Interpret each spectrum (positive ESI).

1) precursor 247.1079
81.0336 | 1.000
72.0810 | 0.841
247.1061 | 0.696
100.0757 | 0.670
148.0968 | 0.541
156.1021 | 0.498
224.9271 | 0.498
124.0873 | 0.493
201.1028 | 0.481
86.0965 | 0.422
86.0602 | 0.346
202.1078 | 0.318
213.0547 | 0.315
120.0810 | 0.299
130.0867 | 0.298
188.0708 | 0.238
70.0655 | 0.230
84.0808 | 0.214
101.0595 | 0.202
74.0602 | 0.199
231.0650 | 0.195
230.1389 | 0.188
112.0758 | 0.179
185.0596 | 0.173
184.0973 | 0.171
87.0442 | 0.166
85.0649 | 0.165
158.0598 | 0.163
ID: Neutral losses: CH2O2 to 201.1028. Tentatively N-Acetyltryptophan, CC(=O)NC(Cc1c[nH]c2ccccc12)C(=O)O (C13H14N2O3, [M+H]+). Retention time: 1.0 min.
Chance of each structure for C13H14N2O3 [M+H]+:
  N-Acetyltryptophan, CC(=O)NC(Cc1c[nH]c2ccccc12)C(=O)O 0.63
  other 0.37

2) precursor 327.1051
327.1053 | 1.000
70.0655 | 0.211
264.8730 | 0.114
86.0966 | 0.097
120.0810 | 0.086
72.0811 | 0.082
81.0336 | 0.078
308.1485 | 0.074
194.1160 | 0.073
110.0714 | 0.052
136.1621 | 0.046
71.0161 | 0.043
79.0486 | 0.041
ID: Low-mass fragments fit 120.0810 C8H10N+, 86.0966 C5H12N+, 81.0336 C5H5O+, 72.0811 C4H10N+, 70.0655 C4H8N+. Retention time: 1.3 min.

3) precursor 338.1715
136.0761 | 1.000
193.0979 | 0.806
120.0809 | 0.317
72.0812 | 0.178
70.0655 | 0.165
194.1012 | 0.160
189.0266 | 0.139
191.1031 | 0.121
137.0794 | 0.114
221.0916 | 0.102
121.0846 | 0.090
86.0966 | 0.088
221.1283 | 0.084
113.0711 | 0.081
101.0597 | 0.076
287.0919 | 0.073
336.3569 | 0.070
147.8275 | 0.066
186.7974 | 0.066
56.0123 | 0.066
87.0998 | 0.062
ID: Tentatively Gly-Tyr-Val, CC(C)C(NC(=O)C(Cc1ccc(O)cc1)NC(=O)CN)C(=O)O or a related isomer (C16H23N3O5, [M+H]+). Retention time: 1.4 min.
Chance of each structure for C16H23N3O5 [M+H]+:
  Gly-Tyr-Val, CC(C)C(NC(=O)C(Cc1ccc(O)cc1)NC(=O)CN)C(=O)O 0.43
  Tyr-Gly-Val, CC(C)C(NC(=O)CNC(=O)C(N)Cc1ccc(O)cc1)C(=O)O 0.03
  other 0.54

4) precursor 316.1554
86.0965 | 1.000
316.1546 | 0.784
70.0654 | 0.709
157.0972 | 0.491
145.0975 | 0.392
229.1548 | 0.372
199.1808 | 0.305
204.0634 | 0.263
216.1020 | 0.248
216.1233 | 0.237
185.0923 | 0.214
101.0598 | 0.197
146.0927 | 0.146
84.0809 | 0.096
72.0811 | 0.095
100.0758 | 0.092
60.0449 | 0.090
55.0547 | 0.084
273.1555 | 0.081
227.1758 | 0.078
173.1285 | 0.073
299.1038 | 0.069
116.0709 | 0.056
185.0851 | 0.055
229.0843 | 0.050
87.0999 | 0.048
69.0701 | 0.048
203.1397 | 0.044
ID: Composition C18H22NO4+; not identified further. A better scan would help confirm this. Retention time: 1.4 min.

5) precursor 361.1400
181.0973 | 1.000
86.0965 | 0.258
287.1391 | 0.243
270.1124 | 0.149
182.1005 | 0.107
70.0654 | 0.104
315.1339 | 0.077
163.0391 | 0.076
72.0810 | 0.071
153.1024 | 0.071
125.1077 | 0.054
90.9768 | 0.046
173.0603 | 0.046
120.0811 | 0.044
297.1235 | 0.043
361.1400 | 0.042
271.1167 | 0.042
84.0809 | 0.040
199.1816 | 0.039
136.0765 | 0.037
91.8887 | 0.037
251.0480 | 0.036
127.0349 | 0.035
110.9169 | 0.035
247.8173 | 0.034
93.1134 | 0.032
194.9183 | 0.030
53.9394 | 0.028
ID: Neutral losses: C2H2O3 to 287.1391. Likely formula C18H20N2O6 ([M+H]+, ion C18H21N2O6+). Retention time: 1.5 min.

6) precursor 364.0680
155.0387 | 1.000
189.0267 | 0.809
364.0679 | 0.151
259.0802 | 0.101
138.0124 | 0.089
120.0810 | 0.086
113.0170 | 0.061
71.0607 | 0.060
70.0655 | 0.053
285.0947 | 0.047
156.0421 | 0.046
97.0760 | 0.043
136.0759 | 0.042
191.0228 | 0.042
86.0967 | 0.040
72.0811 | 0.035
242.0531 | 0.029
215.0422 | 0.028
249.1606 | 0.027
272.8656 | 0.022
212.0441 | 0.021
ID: Tentatively CC1N=C(CCSCc2csc(N=C(N)N)n2)NS(=O)(=O)N1 (C10H17N7O2S3, [M+H]+). Class: Azoles. Retention time: 1.5 min.
Chance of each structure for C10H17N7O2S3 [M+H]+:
  CC1N=C(CCSCc2csc(N=C(N)N)n2)NS(=O)(=O)N1 0.63
  other 0.37

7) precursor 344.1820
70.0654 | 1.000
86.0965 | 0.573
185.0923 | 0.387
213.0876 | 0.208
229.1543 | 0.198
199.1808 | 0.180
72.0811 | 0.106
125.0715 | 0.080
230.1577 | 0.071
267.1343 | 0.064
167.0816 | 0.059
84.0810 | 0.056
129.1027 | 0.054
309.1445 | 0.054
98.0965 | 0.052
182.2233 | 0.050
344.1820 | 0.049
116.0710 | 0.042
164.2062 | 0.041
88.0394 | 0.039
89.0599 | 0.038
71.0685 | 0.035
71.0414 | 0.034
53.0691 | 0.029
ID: Tentatively Asp-Pro-Ile, CCC(C)C(NC(=O)C1CCCN1C(=O)C(N)CC(=O)O)C(=O)O or a related isomer (C15H25N3O6, [M+H]+). Retention time: 1.6 min.
Chance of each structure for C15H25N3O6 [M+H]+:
  Asp-Pro-Ile, CCC(C)C(NC(=O)C1CCCN1C(=O)C(N)CC(=O)O)C(=O)O 0.24
  Asp-Pro-Leu, CC(C)CC(NC(=O)C1CCCN1C(=O)C(N)CC(=O)O)C(=O)O 0.16
  other 0.60

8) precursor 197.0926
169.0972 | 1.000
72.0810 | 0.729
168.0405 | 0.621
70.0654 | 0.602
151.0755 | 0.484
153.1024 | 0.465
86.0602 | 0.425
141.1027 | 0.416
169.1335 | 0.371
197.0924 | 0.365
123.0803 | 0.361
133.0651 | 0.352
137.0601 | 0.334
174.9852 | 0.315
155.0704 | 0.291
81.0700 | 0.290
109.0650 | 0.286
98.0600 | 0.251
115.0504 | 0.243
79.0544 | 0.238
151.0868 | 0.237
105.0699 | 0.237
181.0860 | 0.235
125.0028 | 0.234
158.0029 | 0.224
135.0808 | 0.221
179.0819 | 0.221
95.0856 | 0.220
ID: Neutral losses: H2O to 179.0819, CO to 169.0972, CO2 to 153.1024, CH2O2 to 151.0868. Best ion formula, uncertain: C9H13N2O3+. Retention time: 1.7 min.

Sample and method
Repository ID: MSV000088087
